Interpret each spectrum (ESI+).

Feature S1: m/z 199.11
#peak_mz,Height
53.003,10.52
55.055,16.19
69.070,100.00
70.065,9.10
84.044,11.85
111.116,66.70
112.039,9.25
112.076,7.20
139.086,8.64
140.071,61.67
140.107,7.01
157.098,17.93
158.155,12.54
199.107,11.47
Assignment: Low-mass fragments fit 140.107 C8H14NO+, 111.116 C8H15+, 69.070 C5H9+. Eluted at 298 s.

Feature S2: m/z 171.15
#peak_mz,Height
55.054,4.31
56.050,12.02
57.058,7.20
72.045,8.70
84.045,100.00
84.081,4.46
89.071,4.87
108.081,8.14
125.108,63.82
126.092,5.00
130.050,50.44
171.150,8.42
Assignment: Low-mass fragments fit 125.108 C7H13N2+, 84.045 C4H6NO+, 72.045 C3H6NO+, 56.050 C3H6N+. Possible markers: 84.045 (glutamate or glutamine fragment). Eluted at 299 s.

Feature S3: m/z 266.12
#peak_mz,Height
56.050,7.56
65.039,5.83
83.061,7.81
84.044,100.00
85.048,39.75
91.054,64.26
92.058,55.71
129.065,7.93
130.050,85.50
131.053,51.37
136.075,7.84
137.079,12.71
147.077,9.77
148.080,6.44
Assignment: Low-mass fragments fit 91.054 C7H7+, 84.044 C4H6NO+, 65.039 C5H5+, 56.050 C3H6N+. Possible markers: 91.054 (benzyl or tropylium), 84.044 (glutamate or glutamine fragment). Eluted at 294 s.

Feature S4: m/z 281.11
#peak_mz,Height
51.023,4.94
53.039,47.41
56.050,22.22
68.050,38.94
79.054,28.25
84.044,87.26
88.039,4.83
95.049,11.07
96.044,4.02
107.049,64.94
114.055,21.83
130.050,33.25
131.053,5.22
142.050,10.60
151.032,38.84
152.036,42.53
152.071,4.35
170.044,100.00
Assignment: Low-mass fragments fit 142.050 C6H8NO3+, 130.050 C5H8NO3+, 107.049 C7H7O+, 95.049 C6H7O+, 84.044 C4H6NO+, 79.054 C6H7+, 68.050 C4H6N+, 56.050 C3H6N+. Possible markers: 84.044 (glutamate or glutamine fragment). Eluted at 296 s.

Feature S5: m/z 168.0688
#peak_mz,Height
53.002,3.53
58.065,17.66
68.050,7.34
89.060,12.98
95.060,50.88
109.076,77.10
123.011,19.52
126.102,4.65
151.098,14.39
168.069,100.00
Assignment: Low-mass fragments fit 89.060 C4H9O2+, 58.065 C3H8N+. Possible markers: 89.060 (polyethylene glycol unit). Eluted at 295 s.

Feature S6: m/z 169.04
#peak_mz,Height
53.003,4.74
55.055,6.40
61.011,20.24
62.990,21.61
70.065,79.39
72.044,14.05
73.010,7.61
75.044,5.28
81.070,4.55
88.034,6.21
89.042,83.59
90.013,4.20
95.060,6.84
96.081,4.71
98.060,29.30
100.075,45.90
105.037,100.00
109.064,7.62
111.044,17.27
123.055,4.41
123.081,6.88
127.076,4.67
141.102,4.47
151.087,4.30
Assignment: Low-mass fragments fit 109.064 C7H9O+, 95.060 C5H7N2+, 55.055 C4H7+. Eluted at 293 s.

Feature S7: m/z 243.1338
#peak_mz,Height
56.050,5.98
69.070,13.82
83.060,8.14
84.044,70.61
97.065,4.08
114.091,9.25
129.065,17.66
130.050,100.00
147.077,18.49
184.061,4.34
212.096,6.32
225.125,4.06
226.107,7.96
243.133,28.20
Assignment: Low-mass fragments fit 147.077 C5H11N2O3+, 130.050 C5H8NO3+, 129.065 C5H9N2O2+, 114.091 C6H12NO+, 84.044 C4H6NO+, 83.060 C4H7N2+, 69.070 C5H9+, 56.050 C3H6N+. Possible markers: 84.044 (glutamate or glutamine fragment). Eluted at 297 s.

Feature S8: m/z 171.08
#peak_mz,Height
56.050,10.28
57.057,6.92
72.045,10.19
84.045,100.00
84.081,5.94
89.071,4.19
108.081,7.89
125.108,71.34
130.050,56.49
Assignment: Low-mass fragments fit 108.081 C7H10N+. Eluted at 294 s.

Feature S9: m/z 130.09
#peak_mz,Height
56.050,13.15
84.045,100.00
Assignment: No confident match or formula. Eluted at 293 s.

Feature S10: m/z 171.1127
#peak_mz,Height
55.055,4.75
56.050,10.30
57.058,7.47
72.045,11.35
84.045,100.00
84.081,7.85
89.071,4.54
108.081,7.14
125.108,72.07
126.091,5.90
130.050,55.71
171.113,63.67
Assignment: Low-mass fragments fit 126.091 C7H12NO+, 125.108 C7H13N2+, 108.081 C7H10N+, 84.081 C5H10N+, 84.045 C4H6NO+, 72.045 C3H6NO+, 56.050 C3H6N+. Possible markers: 84.045 (glutamate or glutamine fragment). Eluted at 297 s.

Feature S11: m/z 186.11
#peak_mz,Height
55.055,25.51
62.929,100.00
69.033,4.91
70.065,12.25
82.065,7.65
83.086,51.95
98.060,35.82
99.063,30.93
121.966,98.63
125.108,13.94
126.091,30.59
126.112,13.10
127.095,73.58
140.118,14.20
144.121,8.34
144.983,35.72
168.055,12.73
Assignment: Low-mass fragments fit 140.118 C7H14N3+. Eluted at 296 s.

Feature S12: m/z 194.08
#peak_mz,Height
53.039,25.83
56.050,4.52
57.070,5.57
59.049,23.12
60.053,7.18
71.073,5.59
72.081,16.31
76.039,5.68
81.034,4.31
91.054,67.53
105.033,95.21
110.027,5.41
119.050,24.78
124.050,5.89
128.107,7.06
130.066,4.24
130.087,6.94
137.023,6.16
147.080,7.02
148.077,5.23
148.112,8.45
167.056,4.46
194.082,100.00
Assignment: Low-mass fragments fit 147.080 C10H11O+, 128.107 C7H14NO+, 91.054 C7H7+, 76.039 C2H6NO2+, 72.081 C4H10N+, 59.049 C3H7O+, 57.070 C4H9+, 53.039 C4H5+. Possible markers: 91.054 (benzyl or tropylium). Eluted at 299 s.

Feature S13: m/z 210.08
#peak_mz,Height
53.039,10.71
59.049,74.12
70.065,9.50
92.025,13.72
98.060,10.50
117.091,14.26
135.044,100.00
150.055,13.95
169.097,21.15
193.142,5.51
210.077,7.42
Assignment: Low-mass fragments fit 117.091 C6H13O2+, 70.065 C4H8N+, 59.049 C3H7O+, 53.039 C4H5+. Eluted at 297 s.

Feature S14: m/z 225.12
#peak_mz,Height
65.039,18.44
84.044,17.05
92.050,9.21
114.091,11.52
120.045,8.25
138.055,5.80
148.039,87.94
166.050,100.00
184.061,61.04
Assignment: Low-mass fragments fit 114.091 C6H12NO+, 84.044 C4H6NO+. Possible markers: 84.044 (glutamate or glutamine fragment). Eluted at 298 s.

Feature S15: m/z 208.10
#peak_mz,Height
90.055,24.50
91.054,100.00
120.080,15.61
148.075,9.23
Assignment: Low-mass fragments fit 90.055 C3H8NO2+. Eluted at 293 s.

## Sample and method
Organism or sample type: Homo sapiens
Instrument: Q Exactive
Study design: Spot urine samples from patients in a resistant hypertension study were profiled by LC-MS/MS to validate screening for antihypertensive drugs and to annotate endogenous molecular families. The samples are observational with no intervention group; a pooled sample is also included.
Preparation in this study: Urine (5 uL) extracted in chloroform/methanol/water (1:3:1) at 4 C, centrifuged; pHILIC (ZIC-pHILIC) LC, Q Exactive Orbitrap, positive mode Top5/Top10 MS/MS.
Sample metadata: smoking: NonSmoker; clinical group: resistant hypertension patients; method: pHILIC, Q Exactive, positive mode MS/MS; material: urine; extract: chloroform/methanol/water (1:3:1)
Title: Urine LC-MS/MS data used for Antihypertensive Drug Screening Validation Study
